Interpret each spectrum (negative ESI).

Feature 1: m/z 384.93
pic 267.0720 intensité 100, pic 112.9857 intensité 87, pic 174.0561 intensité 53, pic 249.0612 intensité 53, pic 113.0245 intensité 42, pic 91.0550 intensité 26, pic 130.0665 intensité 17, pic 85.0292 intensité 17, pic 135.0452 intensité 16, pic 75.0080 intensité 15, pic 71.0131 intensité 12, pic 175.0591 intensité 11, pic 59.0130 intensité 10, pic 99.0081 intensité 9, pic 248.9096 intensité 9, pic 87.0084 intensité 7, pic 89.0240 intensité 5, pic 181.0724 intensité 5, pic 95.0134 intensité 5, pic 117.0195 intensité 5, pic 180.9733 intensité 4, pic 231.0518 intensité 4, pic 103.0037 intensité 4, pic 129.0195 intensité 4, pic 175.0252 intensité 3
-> Reads as inorganic or metal-containing ion. A better scan would help confirm this. Retention time: 8.7 min. Energy setting: 30.

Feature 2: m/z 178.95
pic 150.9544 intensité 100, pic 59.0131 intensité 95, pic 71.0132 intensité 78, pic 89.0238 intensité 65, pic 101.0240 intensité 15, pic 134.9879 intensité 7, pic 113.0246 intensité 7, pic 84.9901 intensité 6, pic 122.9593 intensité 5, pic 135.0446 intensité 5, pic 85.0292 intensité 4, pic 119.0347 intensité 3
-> No formula scored well. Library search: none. The spectrum may be mixed. Retention time: 8.8 min. Energy setting: 30.

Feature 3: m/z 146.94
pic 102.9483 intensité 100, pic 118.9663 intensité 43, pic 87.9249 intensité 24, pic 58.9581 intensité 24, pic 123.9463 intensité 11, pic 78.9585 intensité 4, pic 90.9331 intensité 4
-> Reads as inorganic or metal-containing ion. Retention time: 8.7 min. Energy setting: 30.

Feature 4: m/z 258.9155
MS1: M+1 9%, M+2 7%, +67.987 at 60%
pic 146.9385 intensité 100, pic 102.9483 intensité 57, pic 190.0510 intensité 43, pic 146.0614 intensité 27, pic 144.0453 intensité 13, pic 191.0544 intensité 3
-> Reads as inorganic or metal-containing ion. A better scan would help confirm this. Retention time: 8.7 min. Energy setting: 30.

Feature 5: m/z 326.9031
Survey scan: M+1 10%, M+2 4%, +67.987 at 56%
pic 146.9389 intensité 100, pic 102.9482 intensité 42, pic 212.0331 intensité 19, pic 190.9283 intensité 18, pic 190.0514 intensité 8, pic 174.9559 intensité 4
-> Reads as inorganic or metal-containing ion. Retention time: 8.8 min. Energy setting: 30.

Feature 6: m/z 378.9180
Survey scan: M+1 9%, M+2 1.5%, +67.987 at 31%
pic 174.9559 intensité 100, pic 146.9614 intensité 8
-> Reads as inorganic or metal-containing ion. A better scan would help confirm this. Retention time: 8.6 min. Energy setting: 30.

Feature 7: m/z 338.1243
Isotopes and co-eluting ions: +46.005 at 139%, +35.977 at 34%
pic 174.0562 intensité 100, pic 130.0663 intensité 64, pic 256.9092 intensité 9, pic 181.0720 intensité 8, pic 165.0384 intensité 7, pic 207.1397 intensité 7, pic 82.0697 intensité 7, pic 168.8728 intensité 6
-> By mass alone: 130.0663 C9H8N-. No formula scored well. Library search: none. Retention time: 8.8 min. Energy setting: 30.

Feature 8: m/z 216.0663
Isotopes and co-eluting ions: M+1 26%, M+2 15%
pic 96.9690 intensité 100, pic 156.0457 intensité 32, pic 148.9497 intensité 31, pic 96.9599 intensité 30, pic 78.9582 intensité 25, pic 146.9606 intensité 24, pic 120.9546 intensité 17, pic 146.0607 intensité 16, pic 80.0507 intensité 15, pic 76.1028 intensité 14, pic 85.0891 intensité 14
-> By mass alone: 80.0507 C5H6N-. No formula scored well. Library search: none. Retention time: 8.7 min. Energy setting: 30.

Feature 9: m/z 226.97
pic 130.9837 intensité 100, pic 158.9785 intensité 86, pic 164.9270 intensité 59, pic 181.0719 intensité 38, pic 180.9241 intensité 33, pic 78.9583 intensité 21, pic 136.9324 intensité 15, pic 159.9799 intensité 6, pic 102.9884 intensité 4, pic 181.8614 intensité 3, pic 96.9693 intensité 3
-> Reads as inorganic or metal-containing ion. Retention time: 8.8 min. Energy setting: 30.

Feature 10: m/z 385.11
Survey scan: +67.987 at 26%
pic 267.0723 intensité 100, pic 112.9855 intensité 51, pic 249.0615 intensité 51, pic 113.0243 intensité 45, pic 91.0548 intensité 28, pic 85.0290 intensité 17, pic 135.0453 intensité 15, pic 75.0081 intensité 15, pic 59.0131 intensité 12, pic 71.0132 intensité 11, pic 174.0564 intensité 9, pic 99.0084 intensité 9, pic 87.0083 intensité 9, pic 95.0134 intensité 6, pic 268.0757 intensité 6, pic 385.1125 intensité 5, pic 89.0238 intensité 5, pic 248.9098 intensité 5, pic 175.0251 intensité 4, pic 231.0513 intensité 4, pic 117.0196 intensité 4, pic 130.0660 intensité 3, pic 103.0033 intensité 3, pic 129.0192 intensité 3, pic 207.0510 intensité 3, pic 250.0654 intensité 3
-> By mass alone: 113.0243 C5H5O3-, 99.0084 C4H3O3-, 95.0134 C5H3O2-, 91.0548 C7H7-, 87.0083 C3H3O3-, 85.0290 C4H5O2-. Often a marker: 113.0243 (hexuronic acid or hexose fragment); isomers are possible. No formula scored well. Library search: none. Retention time: 8.7 min. Energy setting: 30.

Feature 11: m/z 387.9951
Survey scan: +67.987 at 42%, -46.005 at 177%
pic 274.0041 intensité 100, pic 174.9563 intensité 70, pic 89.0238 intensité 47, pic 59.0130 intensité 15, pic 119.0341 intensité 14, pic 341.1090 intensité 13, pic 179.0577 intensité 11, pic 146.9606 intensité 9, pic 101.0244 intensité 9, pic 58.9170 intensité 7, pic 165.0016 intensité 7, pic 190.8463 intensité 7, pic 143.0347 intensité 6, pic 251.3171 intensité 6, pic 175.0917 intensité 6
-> By mass alone: 143.0347 C6H7O4-, 101.0244 C4H5O3-, 89.0238 C3H5O3-. Often a marker: 89.0238 (lactate); isomers are possible. No formula scored well. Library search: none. Retention time: 8.6 min. Energy setting: 30.

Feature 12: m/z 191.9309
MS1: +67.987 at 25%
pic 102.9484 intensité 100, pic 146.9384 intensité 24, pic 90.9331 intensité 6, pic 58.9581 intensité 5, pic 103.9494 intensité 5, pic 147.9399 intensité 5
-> Reads as inorganic or metal-containing ion. Retention time: 8.9 min. Energy setting: 30.

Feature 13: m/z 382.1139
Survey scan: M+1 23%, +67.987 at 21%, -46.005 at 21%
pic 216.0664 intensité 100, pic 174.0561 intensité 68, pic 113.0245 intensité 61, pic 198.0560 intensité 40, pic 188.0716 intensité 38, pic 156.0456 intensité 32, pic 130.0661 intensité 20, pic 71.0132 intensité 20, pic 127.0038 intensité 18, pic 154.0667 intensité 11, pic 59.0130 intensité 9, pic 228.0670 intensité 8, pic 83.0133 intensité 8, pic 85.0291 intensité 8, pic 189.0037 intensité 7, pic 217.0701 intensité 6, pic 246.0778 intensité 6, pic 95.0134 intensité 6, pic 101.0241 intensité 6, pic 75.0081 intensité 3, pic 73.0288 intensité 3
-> By mass alone: 130.0661 C9H8N-, 127.0038 C5H3O4-, 113.0245 C5H5O3-, 101.0241 C4H5O3-, 95.0134 C5H3O2-, 85.0291 C4H5O2-, 83.0133 C4H3O2-, 71.0132 C3H3O2-. Often a marker: 113.0245 (hexuronic acid or hexose fragment); isomers are possible. No formula scored well. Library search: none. Retention time: 8.7 min. Energy setting: 30.

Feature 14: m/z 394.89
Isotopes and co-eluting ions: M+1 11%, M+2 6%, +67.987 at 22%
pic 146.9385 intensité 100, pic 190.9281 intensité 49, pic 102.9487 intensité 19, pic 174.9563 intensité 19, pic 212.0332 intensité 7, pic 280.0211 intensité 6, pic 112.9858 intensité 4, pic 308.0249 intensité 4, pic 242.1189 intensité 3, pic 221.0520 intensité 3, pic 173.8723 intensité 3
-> Reads as inorganic or metal-containing ion. Retention time: 8.7 min. Energy setting: 30.

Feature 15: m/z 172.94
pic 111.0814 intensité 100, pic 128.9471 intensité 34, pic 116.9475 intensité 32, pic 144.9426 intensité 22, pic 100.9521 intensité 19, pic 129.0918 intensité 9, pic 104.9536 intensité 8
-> No formula scored well. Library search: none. Retention time: 8.7 min. Energy setting: 30.

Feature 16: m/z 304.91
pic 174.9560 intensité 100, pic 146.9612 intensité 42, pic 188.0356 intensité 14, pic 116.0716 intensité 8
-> Reads as inorganic or metal-containing ion. Retention time: 8.8 min. Energy setting: 30.

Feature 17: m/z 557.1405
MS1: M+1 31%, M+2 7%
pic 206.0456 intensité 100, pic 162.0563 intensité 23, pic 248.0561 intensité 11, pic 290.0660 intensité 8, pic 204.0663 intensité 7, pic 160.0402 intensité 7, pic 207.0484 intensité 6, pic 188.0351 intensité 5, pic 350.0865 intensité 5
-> No formula scored well. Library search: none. Retention time: 8.8 min. Energy setting: 30.

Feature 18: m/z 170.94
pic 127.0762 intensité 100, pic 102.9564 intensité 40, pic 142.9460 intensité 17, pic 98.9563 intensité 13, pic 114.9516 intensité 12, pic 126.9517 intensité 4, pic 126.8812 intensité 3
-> Reads as inorganic or metal-containing ion. Retention time: 8.8 min. Energy setting: 30.

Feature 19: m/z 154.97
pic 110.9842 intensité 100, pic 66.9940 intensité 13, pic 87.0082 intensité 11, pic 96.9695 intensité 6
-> Reads as inorganic or metal-containing ion. Retention time: 8.7 min. Energy setting: 30.

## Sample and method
Sample origin: Zea mays
Acquired on: Thermo Q Exactive Orbitrap
Preparation in this study: Reversed phase LC on ACE Excel 2 C18-PFP column (100 x 2.1 mm, 2 um), Thermo Q Exactive Orbitrap, positive and negative mode.
Material: Maize kernel
Treatment: control temperature (normal day / normal night)
Time: 16 days after pollination
Method: negative mode
This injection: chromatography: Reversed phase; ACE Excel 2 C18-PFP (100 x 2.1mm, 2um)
Study: 2014 Biotron Experiment Metabolites
Accession: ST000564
